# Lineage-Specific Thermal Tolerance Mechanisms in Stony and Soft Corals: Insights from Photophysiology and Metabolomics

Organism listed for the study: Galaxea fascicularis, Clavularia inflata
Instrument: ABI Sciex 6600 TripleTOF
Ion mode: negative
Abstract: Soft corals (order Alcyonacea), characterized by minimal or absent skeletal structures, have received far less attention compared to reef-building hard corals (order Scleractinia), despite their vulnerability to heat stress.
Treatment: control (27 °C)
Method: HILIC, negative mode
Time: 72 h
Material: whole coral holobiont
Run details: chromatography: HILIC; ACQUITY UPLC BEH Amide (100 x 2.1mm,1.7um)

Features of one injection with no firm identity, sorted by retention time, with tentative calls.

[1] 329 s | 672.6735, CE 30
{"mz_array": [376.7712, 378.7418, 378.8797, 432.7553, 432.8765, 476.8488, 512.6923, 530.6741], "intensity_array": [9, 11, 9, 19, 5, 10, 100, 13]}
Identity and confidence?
Likely inorganic or metal-containing ion.

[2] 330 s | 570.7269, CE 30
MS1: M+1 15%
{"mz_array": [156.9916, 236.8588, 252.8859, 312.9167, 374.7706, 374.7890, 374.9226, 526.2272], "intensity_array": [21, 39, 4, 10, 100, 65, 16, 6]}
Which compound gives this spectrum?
Likely inorganic or metal-containing ion.

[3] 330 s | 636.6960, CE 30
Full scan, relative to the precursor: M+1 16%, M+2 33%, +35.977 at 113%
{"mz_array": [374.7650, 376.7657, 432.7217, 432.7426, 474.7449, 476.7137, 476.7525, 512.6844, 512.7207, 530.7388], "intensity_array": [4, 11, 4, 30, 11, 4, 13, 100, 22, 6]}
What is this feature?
Likely inorganic or metal-containing ion.

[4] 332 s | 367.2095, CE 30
{"mz_array": [59.0127, 114.0563, 210.1137, 210.1263, 252.1455], "intensity_array": [42, 44, 100, 20, 22], "assignment": ["", "C5H8NO2-", "C11H16NO3-", "C12H18O3-•", "C11H18N5O2-"]}
Best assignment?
Tentative composition C16H27N6O4-.

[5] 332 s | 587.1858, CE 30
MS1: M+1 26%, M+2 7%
{"mz_array": [59.0138, 71.0140, 89.0248, 113.0245, 129.0192, 131.0343, 147.0302, 149.0449, 205.0731, 279.0717, 323.0981, 393.1017, 393.1192, 411.1223, 419.1321, 437.1289, 455.1382, 587.1819], "intensity_array": [1, 1, 8, 3, 2, 5, 1, 8, 2, 1, 6, 2, 1, 3, 1, 6, 8, 100], "assignment": ["C2H3O2-", "C3H3O2-", "C3H5O3-", "C5H5O3-", "C5H5O4-", "C5H7O4-", "C5H7O5-", "C5H9O5-", "", "C10H15O9-", "C12H19O10-", "C15H21O12-", "C19H21O9-", "", "", "C17H25O13-", "C17H27O14-", "precursor"]}
Which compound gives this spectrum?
Ion C22H35O18-, likely [M-H]- of C22H36O18; structure open.

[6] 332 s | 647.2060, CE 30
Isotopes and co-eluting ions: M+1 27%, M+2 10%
{"mz_array": [587.1840], "intensity_array": [100], "assignment": ["C22H35O18-"]}
Best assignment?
Ion C24H39O20-, likely [M+CH3COO]- of C22H36O18; structure open. Likely class: Organooxygen compounds. This ion alone may not settle the call.

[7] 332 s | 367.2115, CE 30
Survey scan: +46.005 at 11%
{"mz_array": [210.1271, 211.1034], "intensity_array": [100, 8], "assignment": ["C12H18O3-•", ""]}
What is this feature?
Tentative composition C16H27N6O4-. This scan alone may not settle the call.
Chance of each structure for C16H28N6O4 [M-H]-: Pro-Arg-Pro, N=C(N)NCCCC(NC(=O)C1CCCN1)C(=O)N1CCCC1C(=O)O: 0.10; H-arg-pro-pro-oh sulfate salt, NC(N)=NCCCC(N)C(=O)N1CCCC1C(=O)N1CCCC1C(=O)O: 0.05; other: 0.85

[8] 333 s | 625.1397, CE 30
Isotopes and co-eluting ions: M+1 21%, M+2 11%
{"mz_array": [113.0242, 129.0168, 227.0008, 299.0206, 475.0943, 493.0978, 587.1937, 625.1394], "intensity_array": [2, 3, 3, 2, 6, 18, 11, 100], "assignment": ["C5H5O3-", "", "", "", "C15H23O17-", "C22H21O13-", "", "precursor"]}
Which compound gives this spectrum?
Tentative composition C27H29O17-.

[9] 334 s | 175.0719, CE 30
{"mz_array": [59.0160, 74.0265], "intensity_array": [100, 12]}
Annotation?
The ion is C6H11N2O4-. This scan alone may not settle the call. Much of the strong signal is not assigned to this ion. The spectrum may be mixed.

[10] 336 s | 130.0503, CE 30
{"mz_array": [41.0164, 88.0411], "intensity_array": [79, 100], "assignment": ["", "C3H6NO2-"]}
Identity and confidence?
Tentative composition C5H8NO3-. This scan alone may not settle the call.
Chance of each structure for C5H9NO3 [M-H]-: N-acetylalanine, CC(=O)NC(C)C(=O)O: 0.24; 2-(1-hydroxyethenylamino)propanoic acid, C=C(O)NC(C)C(=O)O: 0.12; N-Acetyl-beta-alanine, CC(=O)NCCC(=O)O: 0.11; other: 0.53

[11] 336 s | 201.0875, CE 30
{"mz_array": [59.0145], "intensity_array": [100], "assignment": ["C2H3O2-"]}
Best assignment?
Ion C8H13N2O4-, likely [M-H]- of C8H14N2O4; structure open. The spectrum may be mixed.

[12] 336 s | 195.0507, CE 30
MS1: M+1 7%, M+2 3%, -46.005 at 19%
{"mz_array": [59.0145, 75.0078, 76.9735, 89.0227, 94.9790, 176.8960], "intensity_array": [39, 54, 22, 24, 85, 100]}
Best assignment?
Tentative composition C6H11O7-. Much of the strong signal is not assigned to this ion.

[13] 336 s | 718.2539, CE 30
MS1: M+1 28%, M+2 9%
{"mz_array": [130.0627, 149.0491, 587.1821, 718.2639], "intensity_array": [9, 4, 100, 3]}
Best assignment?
No formula scored well. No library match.

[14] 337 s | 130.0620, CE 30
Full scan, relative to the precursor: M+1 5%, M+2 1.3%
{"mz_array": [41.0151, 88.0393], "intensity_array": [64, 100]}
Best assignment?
The ion is C4H8N3O2-. This scan alone may not settle the call.

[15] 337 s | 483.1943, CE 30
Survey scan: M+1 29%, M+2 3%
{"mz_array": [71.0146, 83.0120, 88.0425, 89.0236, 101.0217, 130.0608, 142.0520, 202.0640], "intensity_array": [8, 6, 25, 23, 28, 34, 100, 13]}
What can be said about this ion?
Fragments with one fitting formula: 89.0236 C3H5O3-, 71.0146 C3H3O2-. No formula scored well. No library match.

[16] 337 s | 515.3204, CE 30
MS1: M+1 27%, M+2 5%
{"mz_array": [145.0965, 186.1249, 230.1514, 427.3063, 471.2943, 485.3105, 497.3016, 515.3211], "intensity_array": [1, 3, 1, 1, 31, 3, 2, 100], "assignment": ["", "C8H16N3O2-", "", "", "C21H39N6O6-", "C22H41N6O6-", "", "precursor"]}
What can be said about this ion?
Tentative composition C23H43N6O7-.

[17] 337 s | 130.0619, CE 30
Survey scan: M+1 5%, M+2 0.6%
{"mz_array": [41.0154, 88.0399], "intensity_array": [100, 94], "assignment": ["", "C3H6NO2-"]}
Annotation?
The ion is C4H8N3O2-.

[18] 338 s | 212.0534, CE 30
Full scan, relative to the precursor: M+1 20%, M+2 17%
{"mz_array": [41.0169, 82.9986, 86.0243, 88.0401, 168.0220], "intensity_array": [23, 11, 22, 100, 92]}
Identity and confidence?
Fragments with one fitting formula: 88.0401 C3H6NO2-, 86.0243 C3H4NO2-. No formula scored well. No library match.

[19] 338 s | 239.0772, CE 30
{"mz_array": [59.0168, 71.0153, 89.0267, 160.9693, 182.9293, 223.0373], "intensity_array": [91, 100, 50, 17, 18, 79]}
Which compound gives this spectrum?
Tentative composition C8H15O8-. Much of the strong signal is not assigned to this ion.

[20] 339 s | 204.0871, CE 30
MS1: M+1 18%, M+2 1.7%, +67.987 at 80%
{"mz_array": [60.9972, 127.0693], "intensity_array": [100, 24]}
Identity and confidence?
Tentative composition C8H14NO5-. This scan alone may not settle the call. Much of the strong signal is not assigned to this ion.

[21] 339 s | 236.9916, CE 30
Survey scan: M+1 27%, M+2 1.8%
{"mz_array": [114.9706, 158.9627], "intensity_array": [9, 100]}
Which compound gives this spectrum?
Likely inorganic or metal-containing ion. This scan alone may not settle the call.

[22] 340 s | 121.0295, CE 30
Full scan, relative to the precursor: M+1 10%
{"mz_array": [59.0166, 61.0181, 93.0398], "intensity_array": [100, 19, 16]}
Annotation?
Tentative composition C7H5O2-. This scan alone may not settle the call. Much of the strong signal is not assigned to this ion.

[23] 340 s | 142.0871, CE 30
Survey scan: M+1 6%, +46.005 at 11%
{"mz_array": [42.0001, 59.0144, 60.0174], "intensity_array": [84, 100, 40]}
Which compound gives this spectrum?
The ion is C7H12NO2-. This scan alone may not settle the call. Much of the strong signal is not assigned to this ion.

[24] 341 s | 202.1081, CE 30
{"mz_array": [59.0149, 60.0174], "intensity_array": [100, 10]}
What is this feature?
Tentative composition C9H16NO4-. This ion alone may not settle the call. The spectrum may be mixed.

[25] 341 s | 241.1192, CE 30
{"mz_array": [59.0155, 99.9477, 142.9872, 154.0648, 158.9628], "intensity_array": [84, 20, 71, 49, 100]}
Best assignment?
The ion is C11H17N2O4-. This ion alone may not settle the call. Much of the strong signal is not assigned to this ion.
